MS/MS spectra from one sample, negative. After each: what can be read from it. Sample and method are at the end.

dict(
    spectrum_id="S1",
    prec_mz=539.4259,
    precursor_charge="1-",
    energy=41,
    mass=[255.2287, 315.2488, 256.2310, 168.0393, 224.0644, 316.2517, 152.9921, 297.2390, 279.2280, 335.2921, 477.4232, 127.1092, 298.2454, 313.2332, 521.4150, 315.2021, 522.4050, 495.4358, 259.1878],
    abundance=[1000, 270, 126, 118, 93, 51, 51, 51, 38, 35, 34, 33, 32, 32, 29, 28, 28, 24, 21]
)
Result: Tentative composition C32H59O6-. This scan alone may not settle the call. Much of the strong signal is not assigned to this ion. tR 10.2 min.

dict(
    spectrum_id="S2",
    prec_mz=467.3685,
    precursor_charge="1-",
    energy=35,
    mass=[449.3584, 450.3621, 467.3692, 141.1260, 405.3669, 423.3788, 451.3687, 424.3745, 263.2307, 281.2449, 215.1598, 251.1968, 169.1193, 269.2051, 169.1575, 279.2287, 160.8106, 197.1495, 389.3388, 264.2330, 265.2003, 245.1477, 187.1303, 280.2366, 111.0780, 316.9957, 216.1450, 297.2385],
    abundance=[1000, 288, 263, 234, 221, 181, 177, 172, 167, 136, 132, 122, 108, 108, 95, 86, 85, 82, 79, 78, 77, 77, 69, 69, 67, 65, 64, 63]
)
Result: Tentative composition C28H51O5-. This scan alone may not settle the call. Much of the strong signal is not assigned to this ion. tR 9.9 min.

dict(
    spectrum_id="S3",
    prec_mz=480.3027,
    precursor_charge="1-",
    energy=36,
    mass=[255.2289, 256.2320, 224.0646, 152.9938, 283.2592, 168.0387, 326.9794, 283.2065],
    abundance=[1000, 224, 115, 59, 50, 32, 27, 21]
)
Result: Tentative composition C23H47NO7P-. Much of the strong signal is not assigned to this ion. tR 10.2 min.

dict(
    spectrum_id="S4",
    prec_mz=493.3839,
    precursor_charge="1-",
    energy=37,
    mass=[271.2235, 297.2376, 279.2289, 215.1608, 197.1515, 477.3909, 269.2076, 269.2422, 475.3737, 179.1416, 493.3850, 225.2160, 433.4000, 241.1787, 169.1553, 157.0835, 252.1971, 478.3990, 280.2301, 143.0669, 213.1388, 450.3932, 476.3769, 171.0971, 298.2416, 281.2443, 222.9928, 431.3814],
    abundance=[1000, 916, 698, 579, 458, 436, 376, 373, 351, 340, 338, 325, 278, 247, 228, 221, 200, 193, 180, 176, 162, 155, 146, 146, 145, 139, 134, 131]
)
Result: Tentative composition C30H53O5-. This scan alone may not settle the call. Much of the strong signal is not assigned to this ion. tR 10.2 min.

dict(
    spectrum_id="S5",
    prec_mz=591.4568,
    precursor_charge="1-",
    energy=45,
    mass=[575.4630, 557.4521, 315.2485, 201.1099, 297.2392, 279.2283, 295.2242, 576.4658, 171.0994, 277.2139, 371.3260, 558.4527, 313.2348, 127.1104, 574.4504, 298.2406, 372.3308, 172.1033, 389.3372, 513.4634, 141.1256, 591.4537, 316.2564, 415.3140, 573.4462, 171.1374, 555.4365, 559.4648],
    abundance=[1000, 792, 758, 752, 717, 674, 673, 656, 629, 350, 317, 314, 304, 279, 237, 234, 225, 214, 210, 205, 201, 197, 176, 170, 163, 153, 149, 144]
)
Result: Tentative composition C36H63O6-. The call may need more than this one scan. Much of the strong signal is not assigned to this ion. tR 10.2 min.

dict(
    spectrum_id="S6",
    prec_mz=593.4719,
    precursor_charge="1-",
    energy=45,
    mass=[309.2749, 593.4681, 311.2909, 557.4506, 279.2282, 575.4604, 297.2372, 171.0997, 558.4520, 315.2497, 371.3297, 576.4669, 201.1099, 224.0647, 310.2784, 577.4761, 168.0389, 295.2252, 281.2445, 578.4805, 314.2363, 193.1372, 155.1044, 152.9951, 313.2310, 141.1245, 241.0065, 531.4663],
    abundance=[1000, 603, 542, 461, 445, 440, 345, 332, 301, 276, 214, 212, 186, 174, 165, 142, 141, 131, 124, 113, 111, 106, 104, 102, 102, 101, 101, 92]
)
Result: Mass differences fit H2O to 575.4604, 2 H2O to 557.4506. No formula scored well. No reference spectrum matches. tR 10.1 min.

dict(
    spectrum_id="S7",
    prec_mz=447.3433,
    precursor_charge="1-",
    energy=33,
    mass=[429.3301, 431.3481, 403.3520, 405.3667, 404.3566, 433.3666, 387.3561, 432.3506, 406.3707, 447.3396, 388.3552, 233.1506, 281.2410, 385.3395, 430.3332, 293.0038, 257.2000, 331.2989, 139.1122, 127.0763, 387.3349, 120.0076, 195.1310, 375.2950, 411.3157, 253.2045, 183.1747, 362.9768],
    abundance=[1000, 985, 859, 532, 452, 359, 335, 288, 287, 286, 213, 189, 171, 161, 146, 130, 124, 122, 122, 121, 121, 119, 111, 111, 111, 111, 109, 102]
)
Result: Tentative composition C28H47O4-. This scan alone may not settle the call. Much of the strong signal is not assigned to this ion. tR 10.0 min.

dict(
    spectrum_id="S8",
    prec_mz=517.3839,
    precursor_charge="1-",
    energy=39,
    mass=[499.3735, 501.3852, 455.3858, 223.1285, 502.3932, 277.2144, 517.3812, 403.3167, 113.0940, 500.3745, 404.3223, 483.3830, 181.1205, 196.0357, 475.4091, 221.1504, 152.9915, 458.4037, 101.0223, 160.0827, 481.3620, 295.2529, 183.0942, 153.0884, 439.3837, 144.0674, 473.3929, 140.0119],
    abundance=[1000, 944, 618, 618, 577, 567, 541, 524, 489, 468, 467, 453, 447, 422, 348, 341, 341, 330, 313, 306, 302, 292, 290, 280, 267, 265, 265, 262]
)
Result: Tentative composition C30H54NaO5-. This ion alone may not settle the call. tR 10.0 min.

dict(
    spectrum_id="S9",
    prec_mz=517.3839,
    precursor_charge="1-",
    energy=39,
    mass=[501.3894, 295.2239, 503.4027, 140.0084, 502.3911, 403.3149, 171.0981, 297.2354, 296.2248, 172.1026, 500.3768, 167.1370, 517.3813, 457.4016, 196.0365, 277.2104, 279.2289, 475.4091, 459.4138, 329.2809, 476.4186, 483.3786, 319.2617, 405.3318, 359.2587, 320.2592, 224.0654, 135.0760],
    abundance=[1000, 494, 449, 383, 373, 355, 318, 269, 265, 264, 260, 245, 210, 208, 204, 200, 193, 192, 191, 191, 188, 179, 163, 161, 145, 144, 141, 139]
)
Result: Ion formula C30H54NaO5-; adduct and structure open. This ion alone may not settle the call. tR 10.2 min.

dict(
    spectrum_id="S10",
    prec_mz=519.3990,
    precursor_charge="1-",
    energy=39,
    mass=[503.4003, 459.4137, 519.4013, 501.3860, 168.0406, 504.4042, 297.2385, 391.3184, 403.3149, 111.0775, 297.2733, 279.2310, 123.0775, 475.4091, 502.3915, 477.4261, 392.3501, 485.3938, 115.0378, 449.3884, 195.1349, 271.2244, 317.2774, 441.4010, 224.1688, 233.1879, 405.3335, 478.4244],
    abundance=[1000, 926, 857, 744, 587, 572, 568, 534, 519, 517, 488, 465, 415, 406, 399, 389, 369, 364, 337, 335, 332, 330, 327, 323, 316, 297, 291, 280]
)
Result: Mass differences fit H2O to 501.3860, CO2 to 475.4091. Ranked ion formulas (unconfirmed): C27H55N2O7- (score 0.33, explains 54%). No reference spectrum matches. tR 10.2 min.

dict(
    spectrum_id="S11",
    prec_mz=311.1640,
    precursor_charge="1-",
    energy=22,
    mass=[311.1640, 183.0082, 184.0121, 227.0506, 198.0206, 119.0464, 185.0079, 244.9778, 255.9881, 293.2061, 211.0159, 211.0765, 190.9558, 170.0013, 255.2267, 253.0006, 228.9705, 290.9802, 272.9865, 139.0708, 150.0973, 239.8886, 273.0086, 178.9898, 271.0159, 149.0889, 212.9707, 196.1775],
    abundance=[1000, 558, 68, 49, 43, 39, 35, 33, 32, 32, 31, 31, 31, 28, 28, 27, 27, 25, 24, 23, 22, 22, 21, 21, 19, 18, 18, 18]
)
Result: Tentative composition C20H23O3-. Estimated probability 0.58. tR 10.1 min.

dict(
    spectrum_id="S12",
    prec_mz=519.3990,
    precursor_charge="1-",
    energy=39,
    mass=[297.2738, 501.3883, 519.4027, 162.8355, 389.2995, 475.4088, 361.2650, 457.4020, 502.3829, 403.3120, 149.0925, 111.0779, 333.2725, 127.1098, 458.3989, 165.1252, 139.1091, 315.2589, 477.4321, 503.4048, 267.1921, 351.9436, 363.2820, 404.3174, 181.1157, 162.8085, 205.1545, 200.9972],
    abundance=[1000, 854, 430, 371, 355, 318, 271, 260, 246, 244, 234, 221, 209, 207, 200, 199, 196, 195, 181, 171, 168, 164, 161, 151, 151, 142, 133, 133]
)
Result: Mass differences fit H2O to 501.3883, CO2 to 475.4088. No formula scored well. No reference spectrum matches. tR 10.0 min.

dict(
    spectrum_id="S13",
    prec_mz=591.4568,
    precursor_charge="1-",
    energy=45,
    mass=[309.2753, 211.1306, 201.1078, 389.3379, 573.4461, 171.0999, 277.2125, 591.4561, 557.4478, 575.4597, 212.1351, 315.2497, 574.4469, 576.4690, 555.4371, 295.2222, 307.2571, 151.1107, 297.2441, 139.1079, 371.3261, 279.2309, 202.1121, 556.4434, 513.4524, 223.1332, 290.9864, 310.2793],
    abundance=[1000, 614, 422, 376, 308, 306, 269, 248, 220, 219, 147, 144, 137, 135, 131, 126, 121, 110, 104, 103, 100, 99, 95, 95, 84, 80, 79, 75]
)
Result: Tentative composition C36H63O6-. The call may need more than this one scan. Much of the strong signal is not assigned to this ion. tR 10.1 min.

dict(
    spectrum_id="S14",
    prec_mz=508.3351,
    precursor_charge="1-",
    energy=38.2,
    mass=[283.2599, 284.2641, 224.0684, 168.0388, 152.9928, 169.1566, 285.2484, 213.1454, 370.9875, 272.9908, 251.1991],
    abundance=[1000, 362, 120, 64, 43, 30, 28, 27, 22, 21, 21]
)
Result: Ion formula C25H51NO7P-; adduct and structure open. This scan alone may not settle the call. tR 10.2 min.

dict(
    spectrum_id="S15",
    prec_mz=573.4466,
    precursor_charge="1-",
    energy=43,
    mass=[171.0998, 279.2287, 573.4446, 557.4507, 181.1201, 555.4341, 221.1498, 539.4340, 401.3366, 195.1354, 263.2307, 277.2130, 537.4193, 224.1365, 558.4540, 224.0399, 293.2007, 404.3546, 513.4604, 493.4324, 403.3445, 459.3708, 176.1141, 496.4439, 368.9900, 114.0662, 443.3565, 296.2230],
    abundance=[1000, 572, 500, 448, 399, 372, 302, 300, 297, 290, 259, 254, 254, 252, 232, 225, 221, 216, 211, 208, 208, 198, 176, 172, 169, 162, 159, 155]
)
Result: Tentative composition C36H61O5-. This scan alone may not settle the call. Much of the strong signal is not assigned to this ion. tR 10.2 min.

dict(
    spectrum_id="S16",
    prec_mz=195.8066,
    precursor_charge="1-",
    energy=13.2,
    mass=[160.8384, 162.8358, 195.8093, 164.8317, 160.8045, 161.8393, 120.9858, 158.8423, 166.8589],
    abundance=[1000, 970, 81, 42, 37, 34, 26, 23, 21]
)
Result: Reads as inorganic or metal-containing ion. Estimated probability 0.80. tR 9.9 min.

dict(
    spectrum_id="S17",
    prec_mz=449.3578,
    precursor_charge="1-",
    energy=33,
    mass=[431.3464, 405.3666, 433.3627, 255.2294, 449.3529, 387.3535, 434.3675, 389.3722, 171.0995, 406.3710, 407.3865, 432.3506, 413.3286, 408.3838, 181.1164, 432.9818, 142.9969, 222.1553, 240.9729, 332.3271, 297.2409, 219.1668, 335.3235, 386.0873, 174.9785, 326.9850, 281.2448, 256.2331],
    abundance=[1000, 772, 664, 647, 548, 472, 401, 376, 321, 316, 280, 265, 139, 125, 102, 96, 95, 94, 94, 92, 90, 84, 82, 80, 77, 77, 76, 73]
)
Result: Mass differences fit H2O to 431.3464, CO2 to 405.3666. Ranked ion formulas (unconfirmed): C23H49N2O6- (score 0.25, explains 42%). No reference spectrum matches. tR 10.2 min.

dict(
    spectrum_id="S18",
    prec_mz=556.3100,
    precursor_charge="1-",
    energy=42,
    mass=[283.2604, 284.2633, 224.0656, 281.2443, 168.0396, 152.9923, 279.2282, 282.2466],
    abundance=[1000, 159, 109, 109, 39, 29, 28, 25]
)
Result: No formula scored well. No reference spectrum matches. tR 10.1 min.

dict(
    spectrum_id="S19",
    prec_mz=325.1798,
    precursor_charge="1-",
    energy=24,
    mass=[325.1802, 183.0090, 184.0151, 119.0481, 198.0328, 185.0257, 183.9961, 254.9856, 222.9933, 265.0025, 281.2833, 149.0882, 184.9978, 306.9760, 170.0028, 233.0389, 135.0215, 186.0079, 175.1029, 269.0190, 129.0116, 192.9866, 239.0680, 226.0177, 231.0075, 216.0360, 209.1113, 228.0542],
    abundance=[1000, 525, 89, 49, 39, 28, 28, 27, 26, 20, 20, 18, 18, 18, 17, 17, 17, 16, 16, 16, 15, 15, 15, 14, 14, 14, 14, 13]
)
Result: Tentative composition C18H29O3S-. This scan alone may not settle the call. tR 10.0 min.

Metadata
Source: Homo sapiens
MS platform: Agilent 6550 QTOF
Study design: Case-control metabolomics of follicular fluid from women undergoing IVF, comparing women with unexplained infertility to controls whose male partners had abnormal semen parameters. Samples were analysed by HILIC and reversed-phase LC-MS/MS in positive and negative modes.
Material: follicular fluid
Method: RPLC negative mode
Clinical group: unexplained infertility
Sample: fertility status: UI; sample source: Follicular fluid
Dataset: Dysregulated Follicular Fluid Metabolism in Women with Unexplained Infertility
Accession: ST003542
